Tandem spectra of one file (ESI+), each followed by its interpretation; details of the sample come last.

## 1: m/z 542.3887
527.996 : 0.15
520.789 : 0.05
507.381 : 0.05
469.300 : 0.05 [C22H45O10+ (C4H11N lost)]
428.688 : 0.05
409.191 : 0.06
407.343 : 0.05
382.155 : 0.13
363.416 : 0.08
316.021 : 0.05
181.086 : 0.05 [C10H13O3+]
165.042 : 0.07
101.059 : 1.00 [C5H9O2+]
87.068 : 0.05
Which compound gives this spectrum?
Likely formula C26H52O10 ([M+NH4]+, ion C26H56NO10+). This scan alone may not settle the call. It comes off at 515 s.
Ranked candidates for C26H52O10 [M+NH4]+: CC(=O)OCC(C)OCC(C)OCC(C)OCC(C)OCC(C)OCC(C)OCC(C)OCC(C)O (in silico) 11% | CC(=O)OCCCOCCCOCCCOCCCOCCCOCCCOCCCOCCCO 6% | not listed 83%

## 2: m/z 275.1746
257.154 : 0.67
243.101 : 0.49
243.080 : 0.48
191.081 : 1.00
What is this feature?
The ion is C16H23N2O2+. This scan alone may not settle the call. It comes off at 511 s.

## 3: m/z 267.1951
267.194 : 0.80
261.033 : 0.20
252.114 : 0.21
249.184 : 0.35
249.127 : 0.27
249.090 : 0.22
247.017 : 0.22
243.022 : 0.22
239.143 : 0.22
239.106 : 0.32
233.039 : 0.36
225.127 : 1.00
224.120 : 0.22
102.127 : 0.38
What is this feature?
The ion is C16H27O3+. This scan alone may not settle the call. It comes off at 516 s.

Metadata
Source given for the study: environmental samples
Instrument: LTQ Orbitrap Elite
Material: sea spray aerosol on filter
Title: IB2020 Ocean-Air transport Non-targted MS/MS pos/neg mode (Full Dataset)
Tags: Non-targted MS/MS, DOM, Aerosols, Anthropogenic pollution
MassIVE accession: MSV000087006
